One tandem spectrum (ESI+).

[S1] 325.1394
325.1395   100 [C15H21N2O6+ (precursor)], 308.1140   30 [C15H18NO6+ loss of NH3], 307.1658   12, 307.1277   69, 293.1143   14 [C14H17N2O5+ loss of CH4O], 290.1031   15 [C15H16NO5+ loss of H2O + NH3], 289.1112   22, 280.1176   19, 279.1314   25, 265.1178   11, 262.1075   20 [C14H16NO4+ loss of CH5NO2], 261.1161   20, 250.1075   12 [C13H16NO4+ loss of C2H5NO2], 243.1009   13, 219.0990   15 [C8H15N2O5+], 218.1178   12 [C13H16NO2+], 215.1064   18 [C14H15O2+], 201.0908   15 [C13H13O2+], 191.1067   11 [C12H15O2+], 189.0911   11 [C12H13O2+], 183.0769   20 [C8H11N2O3+], 173.0962   16, 159.0806   11 [C11H11O+], 157.1013   12, 147.0808   11 [C10H11O+], 145.1015   12, 140.0707   32 [C7H10NO2+], 124.0760   16 [C7H10NO+]
Ion formula C15H21N2O6+; adduct and structure open. This scan alone may not settle the call. Estimated probability 0.94. RT = 191 s

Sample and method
Source given for the study: environmental samples
Mass spectrometer: Q Exactive
Preparation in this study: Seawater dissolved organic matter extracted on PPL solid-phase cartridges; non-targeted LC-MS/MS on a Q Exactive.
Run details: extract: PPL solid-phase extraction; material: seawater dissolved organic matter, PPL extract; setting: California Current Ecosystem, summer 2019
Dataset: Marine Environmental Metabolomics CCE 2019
